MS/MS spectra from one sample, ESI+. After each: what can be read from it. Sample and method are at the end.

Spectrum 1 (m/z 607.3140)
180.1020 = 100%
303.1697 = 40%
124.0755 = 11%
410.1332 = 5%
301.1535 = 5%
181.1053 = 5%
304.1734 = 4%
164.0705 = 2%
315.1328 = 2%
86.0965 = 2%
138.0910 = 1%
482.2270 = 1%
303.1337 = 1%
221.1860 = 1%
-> Ion C33H43N4O7+, likely [M+H]+ of C33H42N4O7; structure open. Retention time: 4.1 min.
Peak formulas, by exact mass: 410.1332 = C21H20N3O6+; 303.1697 = C17H23N2O3+; 301.1535 = C17H21N2O3+; 180.1020 = C10H14NO2+; 124.0755 = C7H10NO+

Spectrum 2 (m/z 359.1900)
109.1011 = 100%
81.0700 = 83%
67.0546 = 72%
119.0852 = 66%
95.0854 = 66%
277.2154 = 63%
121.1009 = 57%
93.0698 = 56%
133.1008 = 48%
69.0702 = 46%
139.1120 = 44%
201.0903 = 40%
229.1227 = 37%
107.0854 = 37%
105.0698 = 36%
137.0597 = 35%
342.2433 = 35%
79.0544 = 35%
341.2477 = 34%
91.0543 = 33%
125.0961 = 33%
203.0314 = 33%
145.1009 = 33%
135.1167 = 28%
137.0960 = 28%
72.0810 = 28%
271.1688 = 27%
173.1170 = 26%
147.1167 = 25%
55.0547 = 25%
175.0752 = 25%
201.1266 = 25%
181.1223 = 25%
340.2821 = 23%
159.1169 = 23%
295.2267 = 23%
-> Fragments with one fitting formula: 173.1170 C9H17O3+, 159.1169 C12H15+, 147.1167 C11H15+, 145.1009 C11H13+, 139.1120 C9H15O+, 137.0960 C9H13O+, 135.1167 C10H15+, 133.1008 C10H13+, 125.0961 C8H13O+, 121.1009 C9H13+, 119.0852 C9H11+, 109.1011 C8H13+, 107.0854 C8H11+, 105.0698 C8H9+, 95.0854 C7H11+, 93.0698 C7H9+, 91.0543 C7H7+, 81.0700 C6H9+, 79.0544 C6H7+, 72.0810 C4H10N+, 69.0702 C5H9+, 67.0546 C5H7+, 55.0547 C4H7+. Retention time: 4.2 min.

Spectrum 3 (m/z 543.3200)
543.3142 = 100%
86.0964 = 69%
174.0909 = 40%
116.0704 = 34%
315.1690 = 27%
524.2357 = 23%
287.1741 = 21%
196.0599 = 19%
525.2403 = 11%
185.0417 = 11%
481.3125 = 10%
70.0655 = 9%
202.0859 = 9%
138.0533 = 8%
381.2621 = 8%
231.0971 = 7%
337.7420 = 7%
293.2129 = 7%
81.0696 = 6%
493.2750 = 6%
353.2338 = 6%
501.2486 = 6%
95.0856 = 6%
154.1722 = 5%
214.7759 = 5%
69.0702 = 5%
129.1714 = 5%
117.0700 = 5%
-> Fragments with one fitting formula: 117.0700 C9H9+, 116.0704 C5H10NO2+, 95.0856 C7H11+, 86.0964 C5H12N+, 81.0696 C6H9+, 70.0655 C4H8N+, 69.0702 C5H9+. Retention time: 4.3 min.

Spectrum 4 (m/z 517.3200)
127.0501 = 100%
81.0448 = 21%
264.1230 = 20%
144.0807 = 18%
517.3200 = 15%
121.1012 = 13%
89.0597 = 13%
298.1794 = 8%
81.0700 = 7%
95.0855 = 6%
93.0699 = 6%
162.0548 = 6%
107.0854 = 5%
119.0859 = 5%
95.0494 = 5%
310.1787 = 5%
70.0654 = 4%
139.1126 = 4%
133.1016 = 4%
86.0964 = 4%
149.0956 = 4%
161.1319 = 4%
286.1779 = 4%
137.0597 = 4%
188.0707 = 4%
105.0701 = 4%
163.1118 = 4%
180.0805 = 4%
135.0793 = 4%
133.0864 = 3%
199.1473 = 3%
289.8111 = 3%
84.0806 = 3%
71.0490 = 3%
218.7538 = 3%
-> Fragments with one fitting formula: 144.0807 C10H10N+, 127.0501 C5H7N2O2+, 121.1012 C9H13+, 107.0854 C8H11+, 95.0855 C7H11+, 93.0699 C7H9+, 89.0597 C4H9O2+, 81.0700 C6H9+, 81.0448 C4H5N2+. Retention time: 4.3 min.

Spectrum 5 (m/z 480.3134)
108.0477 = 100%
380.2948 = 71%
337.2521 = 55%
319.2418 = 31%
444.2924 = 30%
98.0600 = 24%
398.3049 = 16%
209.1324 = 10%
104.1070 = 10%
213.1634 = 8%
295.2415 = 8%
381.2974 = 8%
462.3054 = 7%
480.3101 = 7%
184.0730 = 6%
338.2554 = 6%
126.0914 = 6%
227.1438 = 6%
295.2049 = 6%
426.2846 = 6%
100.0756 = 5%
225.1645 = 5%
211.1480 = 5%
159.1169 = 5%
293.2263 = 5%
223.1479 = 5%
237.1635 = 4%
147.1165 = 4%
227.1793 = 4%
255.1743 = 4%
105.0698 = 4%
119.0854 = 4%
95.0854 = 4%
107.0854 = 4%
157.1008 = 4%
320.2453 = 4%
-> Tentative composition C27H46NO4S+. Likely class: Steroids and steroid derivatives. Retention time: 4.4 min.
Peak formulas, by exact mass: 480.3101 = C27H46NO4S+ precursor; 444.2924 = C27H42NO2S+; 398.3049 = C26H40NO2+; 380.2948 = C26H38NO+; 337.2521 = C24H33O+; 319.2418 = C24H31+; 295.2415 = C22H31+; 255.1743 = C18H23O+; 237.1635 = C18H21+; 227.1793 = C17H23+; 227.1438 = C16H19O+; 225.1645 = C17H21+; 223.1479 = C17H19+; 213.1634 = C16H21+; 211.1480 = C16H19+; 209.1324 = C16H17+; 159.1169 = C12H15+; 147.1165 = C11H15+; 126.0914 = C7H12NO+; 108.0477 = C3H10NOS+; 104.1070 = C5H14NO+; 100.0756 = C5H10NO+; 98.0600 = C5H8NO+
Chance of each structure: CC(CCC(=O)NCCS(C)=O)C1CCC2C3C=CC4CC(O)CCC4(C)C3CC(O)C12C as [M+H]+ (in silico): 0.11; CC(CCC(=O)NCCS(C)=O)C1CCC2C3C(O)CC4CC(O)CCC4(C)C3CC(O)C12C as [M+H-H2O]+: 0.05; CC(CCC(=O)NCCS(C)=O)C1CCC2C3C(O)CC4CC(=O)CCC4(C)C3CCC12C as [M+H]+ (in silico): 0.04; none of these: 0.80

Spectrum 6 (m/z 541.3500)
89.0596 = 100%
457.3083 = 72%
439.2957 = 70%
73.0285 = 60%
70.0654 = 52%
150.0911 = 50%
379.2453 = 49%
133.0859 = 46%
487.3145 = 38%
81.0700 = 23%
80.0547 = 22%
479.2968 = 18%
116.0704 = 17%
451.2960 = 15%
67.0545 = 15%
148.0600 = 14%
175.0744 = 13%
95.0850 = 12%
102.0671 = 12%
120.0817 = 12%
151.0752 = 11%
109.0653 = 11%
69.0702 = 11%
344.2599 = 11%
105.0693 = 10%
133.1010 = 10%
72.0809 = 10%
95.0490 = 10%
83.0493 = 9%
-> Fragments with one fitting formula: 150.0911 C9H12NO+, 133.1010 C10H13+, 133.0859 C6H13O3+, 116.0704 C5H10NO2+, 109.0653 C7H9O+, 105.0693 C8H9+, 95.0850 C7H11+, 95.0490 C6H7O+, 89.0596 C4H9O2+, 83.0493 C5H7O+, 81.0700 C6H9+, 73.0285 C3H5O2+, 72.0809 C4H10N+, 70.0654 C4H8N+, 69.0702 C5H9+, 67.0545 C5H7+. Retention time: 4.5 min.

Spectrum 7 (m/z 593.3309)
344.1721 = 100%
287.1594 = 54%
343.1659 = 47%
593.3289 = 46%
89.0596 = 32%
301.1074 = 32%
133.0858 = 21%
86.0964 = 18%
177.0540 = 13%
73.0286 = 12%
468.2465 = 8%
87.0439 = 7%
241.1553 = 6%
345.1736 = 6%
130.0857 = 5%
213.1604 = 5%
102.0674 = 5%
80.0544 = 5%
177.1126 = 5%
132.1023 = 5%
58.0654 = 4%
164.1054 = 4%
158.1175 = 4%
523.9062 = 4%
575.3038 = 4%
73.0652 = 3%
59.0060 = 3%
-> Tentative composition C33H45N4O6+. A better scan would help confirm this. Retention time: 4.5 min.
Peak formulas, by exact mass: 593.3289 = C33H45N4O6+ precursor; 344.1721 = C19H24N2O4+•; 343.1659 = C19H23N2O4+; 287.1594 = C13H23N2O5+; 241.1553 = C12H21N2O3+; 213.1604 = C11H21N2O2+; 177.0540 = C10H9O3+; 132.1023 = C6H14NO2+; 130.0857 = C6H12NO2+; 87.0439 = C4H7O2+; 86.0964 = C5H12N+; 73.0286 = C3H5O2+; 58.0654 = C3H8N+
Chance of each structure for C33H44N4O6 [M+H]+: Urobilinogen, CCC1=C(C)C(Cc2[nH]c(Cc3[nH]c(CC4NC(=O)C(C)=C4CC)c(C)c3CCC(=O)O)c(CCC(=O)O)c2C)NC1=O: 0.37; CCC=C(C)C(Cc1[nH]c(C=C2N=C(CC3NC(=O)C(C)=C3CC)C(C)=C2CCC(=O)O)c(CCC(=O)O)c1C)NC=O: 0.06; none of these: 0.57

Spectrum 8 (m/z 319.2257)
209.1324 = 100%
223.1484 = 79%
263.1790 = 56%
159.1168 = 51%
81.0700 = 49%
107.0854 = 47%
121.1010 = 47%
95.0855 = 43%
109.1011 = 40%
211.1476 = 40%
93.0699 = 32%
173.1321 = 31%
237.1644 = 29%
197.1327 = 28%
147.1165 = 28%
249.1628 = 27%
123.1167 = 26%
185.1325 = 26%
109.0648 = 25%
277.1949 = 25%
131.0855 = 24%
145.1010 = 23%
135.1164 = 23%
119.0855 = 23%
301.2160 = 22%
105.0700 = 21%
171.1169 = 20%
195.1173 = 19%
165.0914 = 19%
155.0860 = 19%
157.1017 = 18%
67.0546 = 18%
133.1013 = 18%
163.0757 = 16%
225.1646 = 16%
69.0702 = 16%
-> The ion is C20H31O3+. Retention time: 4.5 min.
Peak formulas, by exact mass: 301.2160 = C20H29O2+; 249.1628 = C19H21+; 237.1644 = C18H21+; 225.1646 = C17H21+; 223.1484 = C17H19+; 185.1325 = C14H17+; 173.1321 = C13H17+; 171.1169 = C13H15+; 165.0914 = C10H13O2+; 163.0757 = C10H11O2+; 159.1168 = C12H15+; 157.1017 = C12H13+; 155.0860 = C12H11+; 147.1165 = C11H15+; 145.1010 = C11H13+; 135.1164 = C10H15+; 133.1013 = C10H13+; 131.0855 = C10H11+; 123.1167 = C9H15+; 121.1010 = C9H13+; 119.0855 = C9H11+; 109.1011 = C8H13+; 109.0648 = C7H9O+; 107.0854 = C8H11+; 105.0700 = C8H9+; 95.0855 = C7H11+; 93.0699 = C7H9+; 81.0700 = C6H9+; 69.0702 = C5H9+; 67.0546 = C5H7+

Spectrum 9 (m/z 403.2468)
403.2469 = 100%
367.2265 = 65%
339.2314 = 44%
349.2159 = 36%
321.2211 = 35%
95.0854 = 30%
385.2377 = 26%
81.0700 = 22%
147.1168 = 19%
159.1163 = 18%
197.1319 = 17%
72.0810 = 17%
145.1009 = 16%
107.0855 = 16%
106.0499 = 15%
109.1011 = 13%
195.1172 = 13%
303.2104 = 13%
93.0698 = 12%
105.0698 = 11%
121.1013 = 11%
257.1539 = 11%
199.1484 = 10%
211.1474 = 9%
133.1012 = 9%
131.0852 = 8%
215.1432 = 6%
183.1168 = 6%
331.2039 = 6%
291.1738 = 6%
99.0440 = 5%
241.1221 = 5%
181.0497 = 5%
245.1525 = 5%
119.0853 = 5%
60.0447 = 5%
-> Likely Dehydrocholic acid, CC(CCC(=O)O)C1CCC2C3C(=O)CC4CC(=O)CCC4(C)C3CC(=O)C12C or a close isomer (C24H34O5, [M+H]+). Retention time: 4.5 min.
Peak formulas, by exact mass: 403.2469 = C24H35O5+ precursor; 385.2377 = C24H33O4+; 367.2265 = C24H31O3+; 349.2159 = C24H29O2+; 339.2314 = C23H31O2+; 321.2211 = C23H29O+; 303.2104 = C23H27+; 291.1738 = C21H23O+; 257.1539 = C17H21O2+; 241.1221 = C16H17O2+; 215.1432 = C15H19O+; 211.1474 = C16H19+; 199.1484 = C15H19+; 197.1319 = C15H17+; 195.1172 = C15H15+; 183.1168 = C14H15+; 181.0497 = C9H9O4+; 159.1163 = C12H15+; 147.1168 = C11H15+; 145.1009 = C11H13+; 133.1012 = C10H13+; 131.0852 = C10H11+; 121.1013 = C9H13+; 119.0853 = C9H11+; 109.1011 = C8H13+; 107.0855 = C8H11+; 105.0698 = C8H9+; 99.0440 = C5H7O2+; 95.0854 = C7H11+; 93.0698 = C7H9+; 81.0700 = C6H9+
Chance of each structure for C24H34O5 [M+H]+: Dehydrocholic acid, CC(CCC(=O)O)C1CCC2C3C(=O)CC4CC(=O)CCC4(C)C3CC(=O)C12C: 0.14; CC(CCC(=O)O)C1CCC2C3CC(=O)C4CC(=O)CCC4(C)C3CC(=O)C12C: 0.06; CC12C(=O)CC3C(C(=O)CC4(C)CC(=O)CCC34C)C1CCC2CCCC(=O)O: 0.05; 3,12,15-Trioxo-5beta-cholan-24-oic Acid, CC(CCC(=O)O)C1CC(=O)C2C3CCC4CC(=O)CCC4(C)C3CC(=O)C12C: 0.04; none of these: 0.71

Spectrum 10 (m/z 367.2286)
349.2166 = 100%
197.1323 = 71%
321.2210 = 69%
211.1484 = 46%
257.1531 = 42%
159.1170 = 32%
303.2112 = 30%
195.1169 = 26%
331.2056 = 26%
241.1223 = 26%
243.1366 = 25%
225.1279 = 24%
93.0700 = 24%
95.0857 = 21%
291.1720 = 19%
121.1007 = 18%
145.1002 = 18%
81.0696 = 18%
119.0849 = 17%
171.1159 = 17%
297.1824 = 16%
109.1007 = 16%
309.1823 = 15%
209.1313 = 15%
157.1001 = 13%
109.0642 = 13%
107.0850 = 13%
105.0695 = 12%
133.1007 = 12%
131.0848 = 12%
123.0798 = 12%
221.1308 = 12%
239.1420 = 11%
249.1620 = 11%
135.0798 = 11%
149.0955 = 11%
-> Fragments with one fitting formula: 159.1170 C12H15+, 133.1007 C10H13+, 121.1007 C9H13+, 109.1007 C8H13+, 107.0850 C8H11+, 105.0695 C8H9+, 95.0857 C7H11+, 93.0700 C7H9+, 81.0696 C6H9+. Retention time: 4.5 min.

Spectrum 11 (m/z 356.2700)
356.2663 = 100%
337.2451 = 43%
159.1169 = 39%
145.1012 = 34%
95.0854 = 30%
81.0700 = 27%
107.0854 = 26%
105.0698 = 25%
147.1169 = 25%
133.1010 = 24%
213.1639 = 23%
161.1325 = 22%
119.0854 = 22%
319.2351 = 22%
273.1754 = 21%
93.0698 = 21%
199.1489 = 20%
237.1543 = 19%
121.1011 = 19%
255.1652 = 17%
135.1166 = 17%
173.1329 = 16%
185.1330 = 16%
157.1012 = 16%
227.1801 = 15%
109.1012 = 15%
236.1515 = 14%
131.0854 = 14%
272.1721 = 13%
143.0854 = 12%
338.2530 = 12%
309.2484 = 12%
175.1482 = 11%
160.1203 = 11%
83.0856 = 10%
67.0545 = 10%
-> Fragments with one fitting formula: 173.1329 C13H17+, 161.1325 C12H17+, 159.1169 C12H15+, 157.1012 C12H13+, 147.1169 C11H15+, 145.1012 C11H13+, 143.0854 C11H11+, 135.1166 C10H15+, 133.1010 C10H13+, 131.0854 C10H11+, 121.1011 C9H13+, 119.0854 C9H11+, 109.1012 C8H13+, 107.0854 C8H11+, 105.0698 C8H9+, 95.0854 C7H11+, 93.0698 C7H9+, 83.0856 C6H11+, 81.0700 C6H9+, 67.0545 C5H7+. Retention time: 4.6 min.

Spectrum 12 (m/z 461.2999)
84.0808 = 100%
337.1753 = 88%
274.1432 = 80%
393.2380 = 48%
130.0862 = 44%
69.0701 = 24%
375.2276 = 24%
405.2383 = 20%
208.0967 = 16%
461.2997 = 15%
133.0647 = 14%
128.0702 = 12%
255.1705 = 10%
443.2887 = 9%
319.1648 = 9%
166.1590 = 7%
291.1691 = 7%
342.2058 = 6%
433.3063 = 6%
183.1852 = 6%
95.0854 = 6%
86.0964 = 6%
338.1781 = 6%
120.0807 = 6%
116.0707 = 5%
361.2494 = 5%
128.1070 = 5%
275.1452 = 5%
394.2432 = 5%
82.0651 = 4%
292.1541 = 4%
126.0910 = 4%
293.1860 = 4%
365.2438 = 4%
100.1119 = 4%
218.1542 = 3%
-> Ion C26H41N2O5+, likely [M+H]+ of C26H40N2O5; structure open. Retention time: 4.7 min.
Peak formulas, by exact mass: 461.2997 = C26H41N2O5+ precursor; 443.2887 = C26H39N2O4+; 433.3063 = C25H41N2O4+; 405.2383 = C22H33N2O5+; 393.2380 = C21H33N2O5+; 375.2276 = C21H31N2O4+; 361.2494 = C21H33N2O3+; 342.2058 = C21H28NO3+; 337.1753 = C17H25N2O5+; 319.1648 = C17H23N2O4+; 274.1432 = C16H20NO3+; 255.1705 = C13H23N2O3+; 208.0967 = C11H14NO3+; 183.1852 = C11H23N2+; 166.1590 = C11H20N+; 133.0647 = C9H9O+; 130.0862 = C6H12NO2+; 128.1070 = C7H14NO+; 128.0702 = C6H10NO2+; 120.0807 = C8H10N+; 116.0707 = C5H10NO2+; 95.0854 = C7H11+; 86.0964 = C5H12N+; 84.0808 = C5H10N+; 82.0651 = C5H8N+; 69.0701 = C5H9+

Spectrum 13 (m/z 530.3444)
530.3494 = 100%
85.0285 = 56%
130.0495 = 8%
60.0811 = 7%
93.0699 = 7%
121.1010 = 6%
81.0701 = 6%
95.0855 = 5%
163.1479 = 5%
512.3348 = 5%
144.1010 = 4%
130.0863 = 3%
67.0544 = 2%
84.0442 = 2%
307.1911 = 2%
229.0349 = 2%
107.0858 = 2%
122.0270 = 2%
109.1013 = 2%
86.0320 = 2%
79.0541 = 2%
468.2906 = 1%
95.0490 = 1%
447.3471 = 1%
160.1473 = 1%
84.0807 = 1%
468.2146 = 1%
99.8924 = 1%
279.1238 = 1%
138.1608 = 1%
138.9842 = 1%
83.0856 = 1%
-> Fragments with one fitting formula: 163.1479 C12H19+, 130.0863 C6H12NO2+, 130.0495 C5H8NO3+, 121.1010 C9H13+, 95.0855 C7H11+, 93.0699 C7H9+, 85.0285 C4H5O2+, 81.0701 C6H9+, 60.0811 C3H10N+. Ranked ion formulas (unconfirmed): C29H49NNaO6+ 0.27. Retention time: 4.7 min.

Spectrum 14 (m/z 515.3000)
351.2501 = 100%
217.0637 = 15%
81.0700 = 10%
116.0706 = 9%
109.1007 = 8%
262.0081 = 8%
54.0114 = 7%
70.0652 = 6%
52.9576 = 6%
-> Fragments with one fitting formula: 116.0706 C5H10NO2+, 109.1007 C8H13+, 81.0700 C6H9+, 70.0652 C4H8N+. Retention time: 4.8 min.

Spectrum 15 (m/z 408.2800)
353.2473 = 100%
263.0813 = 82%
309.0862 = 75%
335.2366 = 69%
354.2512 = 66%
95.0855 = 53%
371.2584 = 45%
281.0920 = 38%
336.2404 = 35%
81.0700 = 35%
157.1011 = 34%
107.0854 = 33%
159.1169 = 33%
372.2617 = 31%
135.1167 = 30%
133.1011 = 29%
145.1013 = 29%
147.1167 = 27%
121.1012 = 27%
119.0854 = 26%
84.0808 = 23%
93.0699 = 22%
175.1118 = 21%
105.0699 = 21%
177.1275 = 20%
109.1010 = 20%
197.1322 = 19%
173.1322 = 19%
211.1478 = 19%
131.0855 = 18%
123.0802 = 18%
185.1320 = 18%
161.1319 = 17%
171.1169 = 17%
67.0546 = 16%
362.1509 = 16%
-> Fragments with one fitting formula: 173.1322 C13H17+, 171.1169 C13H15+, 161.1319 C12H17+, 159.1169 C12H15+, 157.1011 C12H13+, 147.1167 C11H15+, 145.1013 C11H13+, 135.1167 C10H15+, 133.1011 C10H13+, 131.0855 C10H11+, 123.0802 C8H11O+, 121.1012 C9H13+, 119.0854 C9H11+, 109.1010 C8H13+, 107.0854 C8H11+, 105.0699 C8H9+, 95.0855 C7H11+, 93.0699 C7H9+, 84.0808 C5H10N+, 81.0700 C6H9+, 67.0546 C5H7+. Retention time: 4.9 min.

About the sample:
Sample origin: Homo sapiens
Instrument: Q Exactive
Preparation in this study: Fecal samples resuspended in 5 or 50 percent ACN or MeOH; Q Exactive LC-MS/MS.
Run details: extract: 5% acetonitrile; material: feces
Title: Fecal characterization test dataset
Tags: feces
